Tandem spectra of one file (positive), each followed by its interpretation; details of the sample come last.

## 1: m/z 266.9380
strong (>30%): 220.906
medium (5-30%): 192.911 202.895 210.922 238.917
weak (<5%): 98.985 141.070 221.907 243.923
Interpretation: Reads as inorganic or metal-containing ion. Confidence 0.80. Retention 394 s.

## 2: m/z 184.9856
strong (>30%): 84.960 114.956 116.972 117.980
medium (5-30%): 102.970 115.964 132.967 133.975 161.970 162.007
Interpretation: Reads as inorganic or metal-containing ion. Confidence 0.80. Retention 396 s.

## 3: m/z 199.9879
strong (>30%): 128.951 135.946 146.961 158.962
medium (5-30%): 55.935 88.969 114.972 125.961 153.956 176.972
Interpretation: Reads as inorganic or metal-containing ion. Confidence 0.80. Retention 397 s.

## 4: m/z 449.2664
strong (>30%): 113.000 [CH6O4P+] 169.026 [C4H10O5P+]
medium (5-30%): 67.055 [C5H7+] 69.070 [C5H9+] 81.070 [C6H9+] 95.085 [C7H11+] 109.101 [C8H13+] 187.037 [C4H12O6P+] 263.236 337.273 [C21H37O3+]
Interpretation: [M+H]+ of C22H41O7P; a weak lead is CCCCCC=CCC=CCCCCCCCC(=O)OCC(O)COP(=O)(O)OC or something close to it. Confidence 0.53. Retention 399 s.
Ranked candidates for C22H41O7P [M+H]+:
- 0.53 CCCCCC=CCC=CCCCCCCCC(=O)OCC(O)COP(=O)(O)OC
- 0.04 CCCCCC=CCC=CCCCCCCCC(=O)OC(CO)COP(=O)(O)OC (in silico)
- 0.43 something else

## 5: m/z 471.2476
strong (>30%): 85.029 [C4H5O2+] 134.982 [CH5NaO4P+] 471.249 [precursor]
medium (5-30%): 87.042 137.080 230.288 337.274 [C21H37O3+]
weak (<5%): 50.080 55.083
Interpretation: [M+Na]+ of C22H41O7P; a weak lead is CCCCCC=CCC=CCCCCCCCC(=O)OCC(O)COP(=O)(O)OC or something close to it. This scan alone may not settle the call. Confidence 0.52. Retention 400 s.
Ranked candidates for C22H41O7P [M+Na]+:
- 0.52 CCCCCC=CCC=CCCCCCCCC(=O)OCC(O)COP(=O)(O)OC
- 0.03 CCCCCC=CCC=CCCCCCCCC(=O)OC(CO)COP(=O)(O)OC (in silico)
- 0.45 something else

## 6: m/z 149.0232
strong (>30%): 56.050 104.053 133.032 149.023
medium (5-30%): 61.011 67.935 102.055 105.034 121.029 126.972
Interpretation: Tentative composition C8H5O3+. May be an in-source fragment. Some main peaks are unassigned, so the spectrum may be mixed. Retention 402 s.

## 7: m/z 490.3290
strong (>30%): 318.316 [C22H40N+] 336.327 [C22H42NO+] 472.317 [C25H47NO5P+] 490.330 [precursor]
medium (5-30%): 95.085 [C7H11+] 119.086 [C9H11+] 121.101 [C9H13+] 155.011 [C3H8O5P+] 246.773 337.329
Interpretation: Tentatively the lipid LPE O-20:3 (C25H48NO6P, [M+H]+). This scan alone may not settle the call. Confidence 0.83. Retention 402 s.

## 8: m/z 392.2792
strong (>30%): 106.050 [C3H8NO3+] 149.024 [C8H5O3+]
medium (5-30%): 57.070 [C4H9+] 60.045 [C2H6NO+] 71.086 [C5H11+] 81.070 [C6H9+] 105.070 [C8H9+] 119.086 [C9H11+] 150.027 167.034 [C8H7O4+]
Interpretation: Tentative composition C23H38NO4+. Confidence 0.90. Retention 404 s.

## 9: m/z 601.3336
strong (>30%): 341.305 [C21H41O3+]
medium (5-30%): 57.070 [C4H9+] 71.086 [C5H11+] 85.101 [C6H13+] 98.984 [H4O4P+] 155.010 [C3H8O5P+] 342.308
weak (<5%): 95.086 [C7H11+] 97.101 [C7H13+] 109.101 [C8H13+]
Interpretation: Probably LPI 18:0, C27H53O12P, as [M+H]+. Confidence 0.72. Retention 404 s.

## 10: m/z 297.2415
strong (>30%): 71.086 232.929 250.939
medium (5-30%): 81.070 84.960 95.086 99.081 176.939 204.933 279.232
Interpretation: The ion is C18H33O3+. Some main peaks are unassigned, so the spectrum may be mixed. Retention 404 s.

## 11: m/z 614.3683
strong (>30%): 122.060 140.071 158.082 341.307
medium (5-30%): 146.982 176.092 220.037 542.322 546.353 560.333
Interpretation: Low-mass fragments fit 158.082 C7H12NO3+, 140.071 C7H10NO2+, 122.060 C7H8NO+. No confident formula. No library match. Retention 405 s.

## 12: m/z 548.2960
strong (>30%): 104.107 [C5H14NO+] 120.966 184.073 207.998 [C3H8NNaO6P+] 341.306 [C21H41O3+] 443.253 [C21H41NaO6P+] 461.264 [C21H43NaO7P+] 548.296 [precursor]
medium (5-30%): 86.097 [C5H12N+] 195.003 [C3H9NaO6P+]
Interpretation: Tentatively the lipid LPS 18:0 (C24H48NO9P, [M+Na]+). Confidence 0.67. Retention 405 s.

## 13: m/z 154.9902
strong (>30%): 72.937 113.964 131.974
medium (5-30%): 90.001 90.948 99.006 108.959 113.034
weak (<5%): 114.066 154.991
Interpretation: Reads as inorganic or metal-containing ion. Confidence 0.80. Retention 405 s.

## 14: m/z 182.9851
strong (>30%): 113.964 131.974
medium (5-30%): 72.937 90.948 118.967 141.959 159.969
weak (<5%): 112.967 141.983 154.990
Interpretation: Reads as inorganic or metal-containing ion. Confidence 0.80. Retention 405 s.

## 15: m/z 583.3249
strong (>30%): 155.010 [C3H8O5P+] 285.961 341.305 [C21H41O3+]
medium (5-30%): 57.070 [C4H9+] 71.086 [C5H11+] 85.101 [C6H13+] 95.085 [C7H11+] 98.984 [H4O4P+] 109.101 [C8H13+] 287.958
Interpretation: Probably LPI 18:0, C27H53O12P, as [M+H-H2O]+. Confidence 0.80. Retention 406 s.
